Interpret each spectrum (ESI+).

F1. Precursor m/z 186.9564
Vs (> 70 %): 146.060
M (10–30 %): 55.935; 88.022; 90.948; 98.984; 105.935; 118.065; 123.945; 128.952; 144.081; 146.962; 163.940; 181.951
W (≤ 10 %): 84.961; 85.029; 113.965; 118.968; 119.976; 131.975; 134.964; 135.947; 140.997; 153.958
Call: Likely iron adduct ion: FeC4H5NO4+. Estimated probability 0.97. Observed at 1.4 min.

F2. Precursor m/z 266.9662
Vs (> 70 %): 140.995 [C2H6O5P+ (loss of CH3O5P)]; 168.990 [C3H6O6P+ (loss of H3PO4)]
M (10–30 %): 98.984 [H4O4P+ (loss of C3H5O6P)]
W (≤ 10 %): 169.993; 248.956 [C3H7O9P2+ (loss of H2O)]; 266.966 [C3H9O10P2+ precursor]
Call: Likely 2,3-Bisphosphoglyceric acid, O=C(O)C(COP(=O)(O)O)OP(=O)(O)O (C3H8O10P2, [M+H]+). Likely class: Organic phosphonic acids and derivatives. Estimated probability 0.77. Observed at 1.5 min.
Candidates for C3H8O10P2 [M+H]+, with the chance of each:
- 2,3-Bisphosphoglyceric acid, O=C(O)C(COP(=O)(O)O)OP(=O)(O)O 77%
- 1,3-Bisphosphoglyceric acid, O=C(OP(=O)(O)O)C(O)COP(=O)(O)O 9%
- (1,2-dihydroxy-3-oxo-3-phosphonooxypropyl)phosphonic acid, O=C(OP(=O)(O)O)C(O)C(O)P(=O)(O)O 3%
- something else 11%

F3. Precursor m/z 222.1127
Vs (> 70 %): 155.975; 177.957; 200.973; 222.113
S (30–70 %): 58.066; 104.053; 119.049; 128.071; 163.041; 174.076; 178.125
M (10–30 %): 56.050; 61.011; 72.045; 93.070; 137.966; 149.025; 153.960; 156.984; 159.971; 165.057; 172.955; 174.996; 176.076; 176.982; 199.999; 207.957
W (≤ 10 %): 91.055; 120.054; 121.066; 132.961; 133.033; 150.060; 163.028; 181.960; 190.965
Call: Best ion formula, uncertain: C12H16NO3+. A better scan would help confirm this. Much of the strong signal is not assigned to this ion. Observed at 1.5 min.

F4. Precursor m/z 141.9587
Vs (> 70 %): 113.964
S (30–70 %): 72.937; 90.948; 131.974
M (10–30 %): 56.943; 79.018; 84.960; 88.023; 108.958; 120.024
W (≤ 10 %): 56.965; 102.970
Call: Reads as inorganic or metal-containing ion. Estimated probability 0.80. Observed at 1.5 min.

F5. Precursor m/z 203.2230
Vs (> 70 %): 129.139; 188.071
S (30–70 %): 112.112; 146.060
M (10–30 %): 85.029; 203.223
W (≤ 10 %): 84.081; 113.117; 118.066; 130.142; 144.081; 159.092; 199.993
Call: Composition C10H27N4+; not identified further. Much of the strong signal is not assigned to this ion. Observed at 1.5 min.

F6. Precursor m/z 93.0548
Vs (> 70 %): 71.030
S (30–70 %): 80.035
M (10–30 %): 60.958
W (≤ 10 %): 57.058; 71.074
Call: Composition C3H9O3+; not identified further. Much of the strong signal is not assigned to this ion. Observed at 1.5 min.

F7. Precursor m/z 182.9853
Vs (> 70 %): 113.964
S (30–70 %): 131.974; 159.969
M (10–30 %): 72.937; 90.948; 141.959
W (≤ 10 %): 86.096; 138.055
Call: Reads as inorganic or metal-containing ion. Estimated probability 0.80. Observed at 1.6 min.

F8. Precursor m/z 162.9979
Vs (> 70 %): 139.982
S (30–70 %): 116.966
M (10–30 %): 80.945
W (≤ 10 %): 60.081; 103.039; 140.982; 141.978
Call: Reads as inorganic or metal-containing ion. Estimated probability 0.80. Observed at 1.6 min.

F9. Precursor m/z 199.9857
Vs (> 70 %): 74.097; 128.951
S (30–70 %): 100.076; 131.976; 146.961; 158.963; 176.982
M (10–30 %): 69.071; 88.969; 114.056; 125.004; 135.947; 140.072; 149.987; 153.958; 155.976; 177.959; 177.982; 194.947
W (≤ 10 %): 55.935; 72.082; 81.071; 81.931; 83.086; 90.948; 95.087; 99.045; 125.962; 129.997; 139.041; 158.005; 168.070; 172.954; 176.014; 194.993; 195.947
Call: Reads as inorganic or metal-containing ion. A better scan would help confirm this. Estimated probability 0.75. Observed at 1.6 min.

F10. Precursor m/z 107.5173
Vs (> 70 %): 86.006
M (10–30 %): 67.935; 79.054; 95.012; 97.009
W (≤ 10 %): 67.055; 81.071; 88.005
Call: No annotation. Observed at 1.6 min.

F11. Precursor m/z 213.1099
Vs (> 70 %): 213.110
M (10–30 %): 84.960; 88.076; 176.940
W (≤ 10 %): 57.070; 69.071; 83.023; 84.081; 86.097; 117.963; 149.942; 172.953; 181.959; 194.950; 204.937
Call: Fragments with one fitting formula: 88.076 C4H10NO+, 84.081 C5H10N+, 69.071 C5H9+, 57.070 C4H9+. Observed at 1.6 min.

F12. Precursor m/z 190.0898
Vs (> 70 %): 146.060
S (30–70 %): 59.050 [C3H7O+ (loss of C5H9NOS)]; 72.081 [C4H10N+ (loss of C4H6O2S)]; 139.982; 144.102 [C7H14NO2+ (loss of CH2S)]; 167.977; 173.063 [C8H13O2S+ (loss of NH3)]
M (10–30 %): 58.995 [C2H3S+ (loss of C6H13NO2)]; 86.096 [C5H12N+ (loss of C3H4O2S)]; 101.042 [C5H9S+ (loss of C3H7NO2)]; 105.963; 116.966; 144.085 [C7H14NS+ (loss of CH2O2)]; 190.090 [C8H16NO2S+ precursor]
W (≤ 10 %): 57.034 [C3H5O+ (loss of C5H11NOS)]; 69.071 [C5H9+ (loss of C3H7NO2S)]; 75.045 [C3H7O2+ (loss of C5H9NS)]; 86.991 [C3H3OS+ (loss of C5H13NO)]; 115.077; 121.968; 133.066; 146.029
Call: Likely formula C8H15NO2S ([M+H]+, ion C8H16NO2S+). Likely class: Carboxylic acids and derivatives. Estimated probability 0.94. Observed at 1.7 min.
Candidates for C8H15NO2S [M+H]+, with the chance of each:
- 2-(2-methylpropyl)-1,3-thiazolidine-4-carboxylic acid, CC(C)CC1NC(C(=O)O)CS1 14%
- 2-butyl-1,3-thiazolidine-4-carboxylic acid, CCCCC1NC(C(=O)O)CS1 9%
- something else 77%

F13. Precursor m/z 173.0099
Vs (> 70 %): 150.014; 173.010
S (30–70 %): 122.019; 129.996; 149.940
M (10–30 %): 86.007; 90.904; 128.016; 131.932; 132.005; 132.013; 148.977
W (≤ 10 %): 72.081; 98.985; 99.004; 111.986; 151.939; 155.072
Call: Best ion formula, uncertain: C6H6NO3S+. What was isolated is the M+1 isotope of that ion. Observed at 1.7 min.

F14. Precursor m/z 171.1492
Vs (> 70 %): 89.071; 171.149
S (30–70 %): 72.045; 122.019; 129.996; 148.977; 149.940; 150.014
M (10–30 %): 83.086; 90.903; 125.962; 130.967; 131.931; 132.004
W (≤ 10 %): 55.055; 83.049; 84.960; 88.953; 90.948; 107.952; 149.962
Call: Tentatively 3-Cyclohexyl-1,1-dimethylurea, CN(C)C(=O)NC1CCCCC1 or a related isomer (C9H18N2O, [M+H]+). Much of the strong signal is not assigned to this ion. Observed at 1.7 min.

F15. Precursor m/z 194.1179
Vs (> 70 %): 194.118 [C11H16NO2+ precursor]
S (30–70 %): 135.044 [C8H7O2+ (loss of C3H9N)]
M (10–30 %): 58.066 [C3H8N+ (loss of C8H8O2)]
W (≤ 10 %): 59.050 [C3H7O+ (loss of C8H9NO)]; 107.050; 109.960; 136.049; 147.065; 170.975; 172.952; 172.980; 188.927
Call: Best ion formula, uncertain: C11H16NO2+. Estimated probability 0.66. Observed at 1.7 min.
Candidates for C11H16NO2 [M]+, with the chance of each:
- (3-carboxyphenyl)methyl-trimethylazanium, C[N+](C)(C)Cc1cccc(C(=O)O)c1 28%
- (4-carboxyphenyl)methyl-trimethylazanium, C[N+](C)(C)Cc1ccc(C(=O)O)cc1 5%
- something else 67%

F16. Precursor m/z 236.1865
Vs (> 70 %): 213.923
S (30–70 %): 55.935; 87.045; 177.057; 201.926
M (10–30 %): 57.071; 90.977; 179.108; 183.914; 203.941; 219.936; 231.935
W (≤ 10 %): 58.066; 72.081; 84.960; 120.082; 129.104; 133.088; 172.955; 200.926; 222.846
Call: Fragments with one fitting formula: 72.081 C4H10N+, 58.066 C3H8N+, 57.071 C4H9+. Observed at 1.7 min.

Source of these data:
Sample origin: Mus musculus
MS platform: Q-Exactive
Preparation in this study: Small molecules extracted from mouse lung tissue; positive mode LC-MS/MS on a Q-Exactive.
Sample: medium: high-fat diet; material: lung tissue; setting: In chamber; genotype: LDLR knockout; method: positive mode LC-MS/MS, Q-Exactive; latitude and longitude as deposited: 32.84 N, 117.26 W; treatment: intermittent hypoxia/hypercapnia (IHH); time: 4 weeks
Dataset: Mouse Lung Tissue Extract
